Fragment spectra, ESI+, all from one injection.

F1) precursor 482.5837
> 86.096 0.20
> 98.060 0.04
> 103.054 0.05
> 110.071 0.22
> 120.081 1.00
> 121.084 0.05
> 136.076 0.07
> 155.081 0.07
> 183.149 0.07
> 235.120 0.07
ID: Fragments with one fitting formula: 136.076 C8H10NO+, 120.081 C8H10N+, 86.096 C5H12N+. No confident formula. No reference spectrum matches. Elutes at 2.2 min.

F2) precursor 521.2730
> 84.045 0.40 C4H6NO+
> 86.060 0.52 C4H8NO+
> 86.096 1.00 C5H12N+
> 101.071 0.86 C4H9N2O+
> 110.071 0.29 C5H8N3+
> 120.081 0.97 C8H10N+
> 127.086 0.27 C6H11N2O+
> 177.102 0.81 C10H13N2O+
> 205.097 0.28 C11H13N2O2+
> 299.172 0.31 C13H23N4O4+
ID: [M+H]+ of C24H36N6O7; a weak lead is CC(C)CC(NC(=O)C(Cc1ccccc1)NC(=O)CNC(=O)C(CCC(N)=O)NC(=O)CN)C(=O)O or something close to it. Elutes at 2.2 min.

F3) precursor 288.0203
> 92.049 0.04 C6H6N+ from *c1ccc(N)cc1
> 93.053 0.05
> 108.044 0.38 C6H6NO+ loss of C4H5ClN2O2S
> 109.048 0.40
> 132.014 0.04
> 156.011 0.84 C6H6NO2S+ from *S(=O)(=O)c1ccc(N)cc1
> 157.015 1.00
> 158.007 0.11
> 159.010 0.14 C6H7O3S+ loss of C4H4ClN3
> 288.020 0.38 precursor
ID: [M+H]+ of C10H10ClN3O3S, probably Cc1onc(NS(=O)(=O)c2ccc(N)cc2)c1Cl. Elutes at 2.3 min.
Possible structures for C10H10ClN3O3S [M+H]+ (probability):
  Cc1onc(NS(=O)(=O)c2ccc(N)cc2)c1Cl 73%
  something else 27%

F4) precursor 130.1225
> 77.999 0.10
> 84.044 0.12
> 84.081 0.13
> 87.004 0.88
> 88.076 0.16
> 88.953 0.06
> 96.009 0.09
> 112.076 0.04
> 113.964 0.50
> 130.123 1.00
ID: Likely formula C7H15NO ([M+H]+, ion C7H16NO+). Elutes at 2.3 min.

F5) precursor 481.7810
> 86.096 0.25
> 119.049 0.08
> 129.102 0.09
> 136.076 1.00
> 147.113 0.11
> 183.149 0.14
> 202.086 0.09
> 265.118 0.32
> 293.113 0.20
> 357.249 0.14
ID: Fragments with one fitting formula: 147.113 C6H15N2O2+, 136.076 C8H10NO+, 129.102 C6H13N2O+, 86.096 C5H12N+. No confident formula. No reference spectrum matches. Elutes at 2.3 min.

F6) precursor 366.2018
> 86.096 0.09 C5H12N+
> 87.055 0.10 C3H7N2O+
> 120.081 0.35 C8H10N+
> 144.081 0.04 C10H10N+
> 162.091 0.12 C10H12NO+
> 173.128 0.09 C8H17N2O2+ loss of C10H11NO3
> 207.113 1.00 C11H15N2O2+ loss of C7H13NO3
> 235.107 0.16 C12H15N2O3+ loss of C6H13NO2
> 253.152 0.06
> 279.170 0.04 C15H23N2O3+ loss of C3H5NO2
ID: Likely formula C18H27N3O5 ([M+H]+, ion C18H28N3O5+). Likely class: Polypeptides. Elutes at 2.3 min.
Possible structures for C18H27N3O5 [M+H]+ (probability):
  Ser-Phe-Leu, CC(C)CC(NC(=O)C(Cc1ccccc1)NC(=O)C(N)CO)C(=O)O 20%
  Ser-Phe-Ile, CCC(C)C(NC(=O)C(Cc1ccccc1)NC(=O)C(N)CO)C(=O)O 14%
  something else 66%

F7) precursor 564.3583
> 86.096 0.47
> 89.060 0.18 C4H9O2+
> 110.071 0.68
> 120.081 1.00
> 136.076 0.31
> 155.081 0.18
> 166.086 0.26 C9H12NO2+
> 181.097 0.24
> 245.095 0.16 C18H13O+
> 294.181 0.18
ID: Composition C24H54NO13+; not identified further. A better scan would help confirm this. Elutes at 2.3 min.

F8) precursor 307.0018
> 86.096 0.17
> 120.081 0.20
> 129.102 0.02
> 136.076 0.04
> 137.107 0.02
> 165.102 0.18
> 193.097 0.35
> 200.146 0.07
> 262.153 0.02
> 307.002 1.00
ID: Tentative composition C10H9ClN4NaO2S+. This ion alone may not settle the call. Elutes at 2.4 min.

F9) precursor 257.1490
> 84.044 0.48 C4H6NO+ loss of C8H15NO3
> 86.096 1.00 C5H12N+ loss of C7H9NO4
> 102.091 0.09 C5H12NO+ loss of C7H9NO3
> 129.066 0.08 C5H9N2O2+ loss of C7H12O2
> 141.066 0.09 C6H9N2O2+ loss of C6H12O2
> 146.117 0.58 C7H16NO2+ loss of C5H5NO2
> 184.112 0.05
> 193.138 0.05
> 197.128 0.76 C10H17N2O2+ loss of C2H4O2
> 225.123 0.08 C11H17N2O3+ loss of CH4O
ID: Likely formula C12H20N2O4 ([M+H]+, ion C12H21N2O4+). Elutes at 2.4 min.
Possible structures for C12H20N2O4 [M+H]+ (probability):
  Pyroglutamylleucine methyl ester, COC(=O)C(CC(C)C)NC(=O)C1CCC(=O)N1 18%
  something else 82%

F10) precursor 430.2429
> 81.070 0.07 C6H9+
> 84.081 0.06 C5H10N+ tetrahydropyridinium (piperidine type)
> 99.044 0.06 C5H7O2+
> 102.091 0.07 C5H12NO+
> 115.039 0.11 C5H7O3+ from *C(=O)CCC(=O)OC
> 123.117 0.24 C9H15+
> 159.065 0.25 C7H11O4+ from *CCOC(=O)CCC(=O)OC
> 216.123 1.00 C10H18NO4+
> 242.138 0.04 C12H20NO4+ loss of C9H16O4
> 430.243 0.34 precursor
ID: [M+H]+ of C21H35NO8, probably COC(=O)CCC(=O)OCCN1C(C)(C)CC(OC(=O)CCC(=O)OC)CC1(C)C. Elutes at 2.4 min.
Possible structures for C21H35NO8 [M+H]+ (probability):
  COC(=O)CCC(=O)OCCN1C(C)(C)CC(OC(=O)CCC(=O)OC)CC1(C)C 78%
  something else 22%

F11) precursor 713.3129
> 136.075 1.00 C8H10NO+
> 182.081 0.07 C9H12NO3+
> 193.097 0.05 C10H13N2O2+
> 197.128 0.04 C10H17N2O2+
> 205.097 0.06 C11H13N2O2+
> 216.123 0.10 C10H18NO4+
> 223.107 0.15 C11H15N2O3+
> 239.102 0.06 C11H15N2O4+
> 312.154 0.05 C14H22N3O5+
> 429.212 0.05
ID: Likely formula C34H44N6O11 ([M+H]+, ion C34H45N6O11+). Elutes at 2.4 min.
Possible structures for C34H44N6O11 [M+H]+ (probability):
  CC(C)CC(NC(=O)C1CCC(=O)N1)C(=O)NC(CO)C(=O)NC(Cc1ccc(O)cc1)C(=O)NCC(=O)NC(Cc1ccc(O)cc1)C(=O)O (in silico) 14%
  CCC(C)C(NC(=O)C1CCC(=O)N1)C(=O)NC(CO)C(=O)NC(Cc1ccc(O)cc1)C(=O)NCC(=O)NC(Cc1ccc(O)cc1)C(=O)O (in silico) 4%
  something else 82%

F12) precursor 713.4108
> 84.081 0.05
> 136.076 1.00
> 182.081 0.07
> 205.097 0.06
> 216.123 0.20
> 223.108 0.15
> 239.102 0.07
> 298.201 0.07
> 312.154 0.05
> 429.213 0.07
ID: Fragments with one fitting formula: 84.081 C5H10N+. No confident formula. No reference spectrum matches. Elutes at 2.4 min.

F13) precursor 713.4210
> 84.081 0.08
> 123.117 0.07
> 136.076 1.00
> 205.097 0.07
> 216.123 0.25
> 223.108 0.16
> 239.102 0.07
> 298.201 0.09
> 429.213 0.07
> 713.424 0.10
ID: Fragments with one fitting formula: 136.076 C8H10NO+, 123.117 C9H15+, 84.081 C5H10N+. Candidate ion formulas, none certain: C36H61N2O12+ (score 0.18, explains 93%). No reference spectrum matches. Elutes at 2.4 min.

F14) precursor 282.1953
> 86.096 0.13 C5H12N+ loss of C13H12N2
> 123.092 1.00 C7H11N2+ loss of C11H13N
> 165.102 0.08
> 169.133 0.13
> 172.112 0.12 C12H14N+ loss of C6H10N2
> 183.149 0.22
> 186.128 0.35 C13H16N+ loss of C5H8N2
> 193.097 0.12
> 255.185 0.38 C17H23N2+ loss of HCN
> 282.196 0.31 precursor
ID: Composition C18H24N3+; not identified further. A better scan would help confirm this. Elutes at 2.4 min.

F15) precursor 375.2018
> 85.040 0.13 C3H5N2O+
> 86.096 0.12 C5H12N+
> 115.087 0.12 C5H11N2O+
> 120.081 1.00 C8H10N+
> 132.081 0.45 C9H10N+
> 187.086 0.36 C11H11N2O+ loss of C8H16N2O3
> 211.108 0.25 C10H15N2O3+ loss of C9H12N2O
> 216.113 0.51 C12H14N3O+ loss of C7H13NO3
> 244.108 0.43 C13H14N3O2+ loss of C6H13NO2
> 375.200 0.33 precursor
ID: [M+H]+ of C19H26N4O4; a weak lead is CC(C)CC(NC(=O)C(Cc1c[nH]c2ccccc12)NC(=O)CN)C(=O)O or something close to it. Elutes at 2.4 min.

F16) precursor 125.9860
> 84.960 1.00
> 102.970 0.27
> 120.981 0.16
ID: Reads as calcium adduct ion (CaC3H4NO2+). Elutes at 2.5 min.

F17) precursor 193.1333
> 121.028 0.03
> 123.091 0.01 C7H11N2+ loss of C4H6O
> 134.096 0.01 C9H12N+ loss of C2H5NO
> 137.071 0.02 C7H9N2O+ loss of C4H8
> 139.038 0.02
> 150.079 0.06 C8H10N2O+•
> 151.086 0.14 C8H11N2O+ loss of C3H6
> 165.139 0.01 C10H17N2+ loss of CO
> 176.143 0.04
> 193.133 1.00 precursor
ID: Likely formula C11H16N2O ([M+H]+, ion C11H17N2O+). Elutes at 2.5 min.
Possible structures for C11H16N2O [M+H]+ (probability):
  Le-pyrrolopyrazine B, CC(C)Cc1ncc2n(c1=O)CCC2 20%
  3-propan-2-yl-3,4,6,7-tetrahydro-1H-quinoxalin-2-one, CC(C)C1NC2=CCCC=C2NC1=O 3%
  something else 77%

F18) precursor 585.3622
> 86.060 0.26 C4H8NO+
> 86.096 1.00 C5H12N+
> 120.081 0.12 C8H10N+
> 171.076 0.12 C7H11N2O3+
> 189.087 0.79 C7H13N2O4+
> 199.180 0.43 C11H23N2O+
> 227.175 0.40 C12H23N2O2+
> 284.196 0.82 C14H26N3O3+
> 369.286 0.35 C19H37N4O3+
> 397.280 0.15
ID: Tentative composition C27H49N6O8+. Elutes at 2.5 min.

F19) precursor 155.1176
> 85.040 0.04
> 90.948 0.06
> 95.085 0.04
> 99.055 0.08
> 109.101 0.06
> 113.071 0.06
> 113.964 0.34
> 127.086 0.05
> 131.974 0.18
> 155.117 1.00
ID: Composition C8H15N2O+; not identified further. This ion alone may not settle the call. Elutes at 2.5 min.

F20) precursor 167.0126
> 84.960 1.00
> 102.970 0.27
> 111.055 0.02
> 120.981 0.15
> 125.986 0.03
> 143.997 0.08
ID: Reads as inorganic or metal-containing ion. Elutes at 2.6 min.

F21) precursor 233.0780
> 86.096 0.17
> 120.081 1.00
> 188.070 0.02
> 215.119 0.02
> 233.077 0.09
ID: Fragments with one fitting formula: 86.096 C5H12N+. Candidate ion formulas, none certain: C9H17N2OS2+ (score 0.22, explains 74%). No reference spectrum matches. Elutes at 2.7 min.

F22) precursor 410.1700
> 91.054 0.07 C7H7+
> 120.081 1.00 C8H10N+
> 130.065 0.13 C9H8N+
> 157.076 0.05 C10H9N2+
> 158.060 0.03
> 166.086 0.32 C9H12NO2+
> 175.086 0.18 C10H11N2O+
> 203.081 0.50 C11H11N2O2+
> 245.092 0.82 C13H13N2O3+ loss of C9H11NO2
> 410.168 0.02 precursor
ID: Likely formula C22H23N3O5 ([M+H]+, ion C22H24N3O5+). Likely class: Carboxylic acids and derivatives. Elutes at 2.8 min.
Possible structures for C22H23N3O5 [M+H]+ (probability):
  O=C(CC1NC(=O)C(Cc2ccccc2)NC1=O)NC(Cc1ccccc1)C(=O)O (in silico) 17%
  something else 83%

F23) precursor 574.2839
> 81.070 0.16 C6H9+
> 84.081 0.13 C5H10N+
> 86.096 0.17 C5H12N+
> 99.044 0.21 C5H7O2+
> 123.117 0.44 C9H15+
> 159.065 1.00 C7H11O4+
> 216.123 1.00 C10H18NO4+
> 360.165 0.82 C16H26NO8+
> 475.252 0.14 C23H39O10+ loss of C4H5NO2
> 574.288 0.60 precursor
ID: Tentative composition C27H44NO12+. Elutes at 2.9 min.

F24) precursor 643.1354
> 84.081 0.08 C5H10N+
> 86.096 0.41 C5H12N+
> 110.071 0.05 C5H8N3+
> 115.087 0.04 C5H11N2O+
> 120.081 0.22 C8H10N+
> 129.102 0.05 C6H13N2O+
> 136.076 0.05 C8H10NO+
> 271.092 0.32
> 333.062 1.00
> 342.129 0.23
ID: [2M+Na]+ of C12H14N4O4S; a weak lead is Sulfadimethoxine, COc1cc(NS(=O)(=O)c2ccc(N)cc2)nc(OC)n1 or something close to it. This ion alone may not settle the call. Elutes at 2.9 min.

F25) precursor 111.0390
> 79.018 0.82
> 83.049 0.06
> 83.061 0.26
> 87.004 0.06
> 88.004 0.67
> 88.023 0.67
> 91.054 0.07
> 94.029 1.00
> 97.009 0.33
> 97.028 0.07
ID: No confident formula. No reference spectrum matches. Elutes at 2.9 min.

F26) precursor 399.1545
> 119.049 0.05 C8H7O+
> 120.081 0.33 C8H10N+
> 123.044 0.08 C7H7O2+
> 136.076 1.00 C8H10NO+
> 147.044 0.05 C9H7O2+
> 154.078 0.06
> 165.055 0.42 C9H9O3+
> 182.081 0.47 C9H12NO3+
> 190.086 0.16 C11H12NO2+
> 371.024 0.18
ID: Likely formula C21H22N2O6 ([M+H]+, ion C21H23N2O6+). Elutes at 3.0 min.

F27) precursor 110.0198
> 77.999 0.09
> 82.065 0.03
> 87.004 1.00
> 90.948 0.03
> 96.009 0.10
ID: Reads as magnesium adduct ion (MgC2H4N3O+). A better scan would help confirm this. Elutes at 3.0 min.

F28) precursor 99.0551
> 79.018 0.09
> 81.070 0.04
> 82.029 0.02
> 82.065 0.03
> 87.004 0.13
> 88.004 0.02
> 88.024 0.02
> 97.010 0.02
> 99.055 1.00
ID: Composition C4H7N2O+; not identified further. A better scan would help confirm this. Elutes at 3.0 min.

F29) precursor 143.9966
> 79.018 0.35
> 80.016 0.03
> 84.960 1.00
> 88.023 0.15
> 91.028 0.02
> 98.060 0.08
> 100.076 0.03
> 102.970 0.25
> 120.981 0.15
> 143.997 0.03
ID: Reads as calcium adduct ion (CaC3H6NO3+). Elutes at 3.1 min.

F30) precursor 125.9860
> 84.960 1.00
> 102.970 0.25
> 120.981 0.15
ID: Reads as calcium adduct ion (CaC3H4NO2+). Elutes at 3.2 min.

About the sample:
Sample origin: Homo sapiens
MS platform: Q Exactive
Extract: methanol-water (1:1)
Method: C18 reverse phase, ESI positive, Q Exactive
Material: tooth powder
Clinical group: no disease reported
Project: phase2 1000 teeth
